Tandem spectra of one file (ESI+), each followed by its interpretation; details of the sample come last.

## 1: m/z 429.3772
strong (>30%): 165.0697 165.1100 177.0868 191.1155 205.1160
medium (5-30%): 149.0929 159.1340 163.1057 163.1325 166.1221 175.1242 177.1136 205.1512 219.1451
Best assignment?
Fragments with one fitting formula: 163.1325 C8H19O3+. RT 9.2 min.

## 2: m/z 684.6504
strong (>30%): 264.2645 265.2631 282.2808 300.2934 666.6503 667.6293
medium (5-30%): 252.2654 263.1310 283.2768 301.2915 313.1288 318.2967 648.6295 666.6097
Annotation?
Tentatively the lipid Cer 42:0;O4 (C42H85NO5, [M+H]+). Much of the strong signal is not assigned to this ion. RT 9.3 min.

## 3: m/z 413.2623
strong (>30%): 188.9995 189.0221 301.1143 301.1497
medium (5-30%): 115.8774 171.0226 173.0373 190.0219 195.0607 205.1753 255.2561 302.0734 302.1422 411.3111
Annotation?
Ion formula probably C24H38NaO4+. This scan alone may not settle the call. Much of the strong signal is not assigned to this ion. RT 8.5 min.

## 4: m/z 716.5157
strong (>30%): 575.4778 [C33H68O5P+] 575.5204 576.4971 [C36H66NO4+] 576.5428
medium (5-30%): 109.1136 239.2140 239.2341 251.0877 263.2259 [C17H29NO+•] 391.2240 536.4740 536.5071 [C34H66NO3+] 575.4114 [C31H60O7P+] 576.4429
What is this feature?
Ion formula probably C39H75NO8P+. This scan alone may not settle the call. Estimated probability 0.81. RT 8.8 min.

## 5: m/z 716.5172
strong (>30%): 575.5030 [C37H67O4+] 576.5026
medium (5-30%): 239.2352 261.2329 279.2171 [C14H31O5+] 312.1511 313.2622 353.2299 [C20H33O5+] 359.1192 422.2726 454.2938 [C21H45NO7P+] 577.5096 630.4584 676.4498
Annotation?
Likely the lipid PE 34:2 (C39H74NO8P, [M+H]+). Estimated probability 0.75. RT 9.0 min.

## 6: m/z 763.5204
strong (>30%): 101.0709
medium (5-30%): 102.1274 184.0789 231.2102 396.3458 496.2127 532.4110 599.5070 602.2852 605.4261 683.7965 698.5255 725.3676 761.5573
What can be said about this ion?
Fragments with one fitting formula: 102.1274 C6H16N+, 101.0709 C4H9N2O+. RT 10.3 min.

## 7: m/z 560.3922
strong (>30%): 448.2691 [C23H39NNaO6+] 560.3920 [precursor]
medium (5-30%): 177.0902 179.0695 [C10H11O3+] 184.0706 206.1199 236.1317 336.1503 336.2010 446.2632 [C24H39NaO6+•] 500.3606 558.3672
weak (<5%): 163.1200 197.0726
Annotation?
Ion C31H55NNaO6+, likely [M+Na]+ of C31H55NO6; structure open. This scan alone may not settle the call. Estimated probability 0.75. RT 8.3 min.

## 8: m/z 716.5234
strong (>30%): 262.2593 263.2636 575.4803 [C33H68O5P+] 575.5331 576.4950 576.5347
medium (5-30%): 109.1007 [C8H13+] 175.1538 239.2223 250.2427 263.2308 280.2769 306.2884 576.4526
Identity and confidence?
Ion formula probably C39H75NO8P+. Estimated probability 0.58. RT 8.6 min.

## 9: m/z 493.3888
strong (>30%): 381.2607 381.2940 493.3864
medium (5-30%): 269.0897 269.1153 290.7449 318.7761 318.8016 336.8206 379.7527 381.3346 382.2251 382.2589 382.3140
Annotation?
Ion formula probably C28H54NaO5+. This scan alone may not settle the call. RT 9.5 min.

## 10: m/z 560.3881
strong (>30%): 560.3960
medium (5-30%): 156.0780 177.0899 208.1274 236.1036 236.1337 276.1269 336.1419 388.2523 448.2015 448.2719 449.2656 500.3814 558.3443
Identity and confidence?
Ion formula probably C31H55NNaO6+. This scan alone may not settle the call. RT 8.3 min.

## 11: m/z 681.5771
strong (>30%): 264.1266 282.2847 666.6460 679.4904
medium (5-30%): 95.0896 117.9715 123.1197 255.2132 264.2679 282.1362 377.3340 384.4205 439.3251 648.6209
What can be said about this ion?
Not annotated. RT 9.6 min.

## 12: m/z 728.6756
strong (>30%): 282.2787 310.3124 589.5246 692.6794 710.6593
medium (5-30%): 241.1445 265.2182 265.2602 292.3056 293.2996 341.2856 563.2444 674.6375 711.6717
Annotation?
Ion formula probably C44H90NO6+. RT 9.8 min.

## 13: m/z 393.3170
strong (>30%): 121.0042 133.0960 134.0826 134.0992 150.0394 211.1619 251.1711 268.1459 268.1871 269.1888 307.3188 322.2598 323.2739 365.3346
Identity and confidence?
Losses from the precursor: C3H2O3 to 307.3188. Fragments with one fitting formula: 133.0960 C5H13N2O2+. RT 9.1 min.

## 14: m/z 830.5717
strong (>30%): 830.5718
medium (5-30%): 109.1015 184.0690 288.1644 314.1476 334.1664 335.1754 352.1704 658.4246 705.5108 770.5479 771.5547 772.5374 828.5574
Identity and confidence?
Losses from the precursor: C2H4O2 to 770.5479. Fragments with one fitting formula: 109.1015 C8H13+. RT 9.4 min.

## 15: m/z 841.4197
strong (>30%): 163.1200 563.2286 [C32H35O9+] 619.3052 [C40H43O6+] 620.3021 [C36H44O9+•]
medium (5-30%): 107.0516 149.0442 [C5H9O5+] 149.0555 149.0739 205.1383 397.3166 415.1614 [C19H27O10+] 564.2441 619.1940 675.3751 [C37H55O11+]
Identity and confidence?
[M+H]+ of C49H60O12; best candidate, uncertain: CC(C)(C)c1cc(CCC(=O)OCC(COC(=O)CCc2ccc(O)cc2)(COC(=O)CCc2ccc(O)cc2)COC(=O)CCc2ccc(O)cc2)cc(C(C)(C)C)c1O. Class: Carboxylic acids and derivatives. This scan alone may not settle the call. Estimated probability 0.59. RT 9.8 min.
Possible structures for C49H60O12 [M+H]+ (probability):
CC(C)(C)c1cc(CCC(=O)OCC(COC(=O)CCc2ccc(O)cc2)(COC(=O)CCc2ccc(O)cc2)COC(=O)CCc2ccc(O)cc2)cc(C(C)(C)C)c1O (0.59)
something else (0.41)

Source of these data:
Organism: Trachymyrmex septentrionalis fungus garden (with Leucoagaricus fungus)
Mass spectrometer: maXis
Material: fungus garden
Extract: dichloromethane-methanol 2:1
Method: UPLC C18 reversed phase, maXis Q-TOF, ESI positive
Setting: North Carolina (colony collection site)
Health: healthy
Latitude and longitude as deposited: 34.68 N, 78.60 W
Dataset: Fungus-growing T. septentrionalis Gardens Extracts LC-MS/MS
